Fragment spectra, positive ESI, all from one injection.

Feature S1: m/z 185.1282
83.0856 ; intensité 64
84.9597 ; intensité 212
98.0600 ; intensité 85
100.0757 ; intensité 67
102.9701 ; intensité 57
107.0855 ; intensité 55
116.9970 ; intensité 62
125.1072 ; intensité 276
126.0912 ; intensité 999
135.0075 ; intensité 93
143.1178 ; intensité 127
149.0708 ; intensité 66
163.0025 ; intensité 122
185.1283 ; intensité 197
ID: Ion C9H17N2O2+, likely [M+H]+ of C9H16N2O2; structure open. Estimated probability 0.76. Retention time: 3.5 min.
Peak assignments: 83.0856: C6H11+; 98.0600: C5H8NO+; 100.0757: C5H10NO+; 107.0855: C8H11+; 125.1072: C7H13N2+; 126.0912: C7H12NO+; 143.1178: C7H15N2O+; 185.1283: precursor
Candidates for C9H16N2O2 [M+H]+, with the chance of each: N-[3-(2-oxopyrrolidin-1-yl)propyl]acetamide, CC(=O)NCCCN1CCCC1=O: 0.46; not listed: 0.54

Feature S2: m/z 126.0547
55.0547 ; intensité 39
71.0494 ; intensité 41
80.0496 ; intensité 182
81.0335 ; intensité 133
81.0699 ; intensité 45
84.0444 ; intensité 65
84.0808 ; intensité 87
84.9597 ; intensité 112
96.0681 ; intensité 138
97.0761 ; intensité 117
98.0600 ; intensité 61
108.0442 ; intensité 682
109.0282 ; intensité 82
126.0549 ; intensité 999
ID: Ion C6H8NO2+, likely [M+H]+ of C6H7NO2; structure open. Estimated probability 0.87. Retention time: 3.5 min.
Peak assignments: 55.0547: C4H7+; 71.0494: C4H7O+; 80.0496: C5H6N+; 81.0335: C5H5O+; 84.0444: C4H6NO+; 98.0600: C5H8NO+; 108.0442: C6H6NO+; 109.0282: C6H5O2+; 126.0549: precursor

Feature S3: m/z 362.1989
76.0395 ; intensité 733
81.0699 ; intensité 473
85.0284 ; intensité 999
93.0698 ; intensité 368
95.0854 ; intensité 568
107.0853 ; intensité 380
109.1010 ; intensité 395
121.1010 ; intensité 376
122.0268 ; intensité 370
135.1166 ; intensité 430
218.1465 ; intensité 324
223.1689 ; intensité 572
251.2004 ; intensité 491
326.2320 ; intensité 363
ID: Best ion formula, uncertain: C17H32NO5S+. Estimated probability 0.60. Retention time: 3.5 min.
Peak assignments: 76.0395: C2H6NO2+; 81.0699: C6H9+; 85.0284: C4H5O2+; 93.0698: C7H9+; 95.0854: C7H11+; 107.0853: C8H11+; 109.1010: C8H13+; 121.1010: C9H13+; 122.0268: C3H8NO2S+; 135.1166: C10H15+; 223.1689: C14H23O2+; 251.2004: C16H27O2+

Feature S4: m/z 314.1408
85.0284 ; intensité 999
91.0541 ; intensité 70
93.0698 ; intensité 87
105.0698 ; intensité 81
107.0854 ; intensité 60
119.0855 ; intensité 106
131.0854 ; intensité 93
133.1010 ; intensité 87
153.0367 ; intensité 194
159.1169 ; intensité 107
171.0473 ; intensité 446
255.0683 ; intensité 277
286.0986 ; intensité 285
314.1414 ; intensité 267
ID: Best ion formula, uncertain: C15H24NO4S+. This scan alone may not settle the call. Estimated probability 0.74. Retention time: 3.5 min.
Peak assignments: 85.0284: C4H5O2+; 91.0541: C7H7+; 93.0698: C7H9+; 105.0698: C8H9+; 107.0854: C8H11+; 119.0855: C9H11+; 131.0854: C10H11+; 133.1010: C10H13+; 153.0367: C8H9OS+; 159.1169: C12H15+; 171.0473: C8H11O2S+; 255.0683: C12H15O4S+; 314.1414: precursor

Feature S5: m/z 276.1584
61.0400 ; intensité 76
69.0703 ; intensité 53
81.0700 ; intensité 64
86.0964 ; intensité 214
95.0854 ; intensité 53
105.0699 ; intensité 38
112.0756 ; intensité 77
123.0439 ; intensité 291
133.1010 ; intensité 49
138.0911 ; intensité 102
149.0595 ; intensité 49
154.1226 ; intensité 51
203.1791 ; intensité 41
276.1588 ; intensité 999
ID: Formula candidates: C16H22NO3+ 0.70. If C16H22NO3+: fragments: 154.1226 C9H16NO+, 149.0595 C9H9O2+, 138.0911 C8H12NO+, 133.1010 C10H13+, 123.0439 C7H7O2+, 112.0756 C6H10NO+, 105.0699 C8H9+, 95.0854 C7H11+, 86.0964 C5H12N+, 81.0700 C6H9+, 69.0703 C5H9+. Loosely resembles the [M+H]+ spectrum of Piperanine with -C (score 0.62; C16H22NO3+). Retention time: 3.5 min.

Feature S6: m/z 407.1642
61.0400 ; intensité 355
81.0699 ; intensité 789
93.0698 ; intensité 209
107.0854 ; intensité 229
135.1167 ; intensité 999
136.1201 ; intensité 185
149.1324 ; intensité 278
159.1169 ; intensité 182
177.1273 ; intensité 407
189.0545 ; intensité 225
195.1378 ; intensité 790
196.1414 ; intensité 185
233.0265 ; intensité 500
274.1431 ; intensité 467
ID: Best ion formula, uncertain: C20H27N2O5S+. This scan alone may not settle the call. Estimated probability 0.62. Retention time: 3.5 min.
Peak assignments: 81.0699: C6H9+; 93.0698: C7H9+; 107.0854: C8H11+; 135.1167: C10H15+; 149.1324: C11H17+; 159.1169: C12H15+; 177.1273: C12H17O+; 189.0545: C11H9O3+; 195.1378: C12H19O2+; 233.0265: C12H9O3S+; 274.1431: C16H20NO3+

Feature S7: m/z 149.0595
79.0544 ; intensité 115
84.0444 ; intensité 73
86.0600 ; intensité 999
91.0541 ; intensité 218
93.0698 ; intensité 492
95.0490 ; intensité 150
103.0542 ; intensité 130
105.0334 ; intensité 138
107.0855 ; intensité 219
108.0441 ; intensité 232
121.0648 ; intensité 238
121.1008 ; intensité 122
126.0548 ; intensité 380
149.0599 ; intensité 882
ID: Composition C9H9O2+; not identified further. May be an in-source fragment. Retention time: 3.5 min.

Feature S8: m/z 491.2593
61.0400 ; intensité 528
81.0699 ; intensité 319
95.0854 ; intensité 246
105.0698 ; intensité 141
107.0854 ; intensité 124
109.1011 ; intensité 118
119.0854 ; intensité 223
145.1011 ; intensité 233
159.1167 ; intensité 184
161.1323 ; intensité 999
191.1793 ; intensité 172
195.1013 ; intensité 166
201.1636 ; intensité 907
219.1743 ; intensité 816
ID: Formula candidates: C22H39N2O10+ 0.68. If C22H39N2O10+: fragments: 219.1743 C15H23O+, 201.1636 C15H21+, 195.1013 C11H15O3+, 191.1793 C14H23+, 161.1323 C12H17+, 159.1167 C12H15+, 145.1011 C11H13+, 119.0854 C9H11+, 109.1011 C8H13+, 107.0854 C8H11+, 105.0698 C8H9+, 95.0854 C7H11+, 81.0699 C6H9+. Retention time: 3.5 min.

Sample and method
Species: Homo sapiens
Instrument: Q Exactive
Sample metadata: method: C18 RP-UHPLC, positive mode, Q Exactive; clinical group: no diabetes, overweight; material: urine
Dataset: IIN - Seed Urine Data
Keywords: Urine, Diabetes, Human
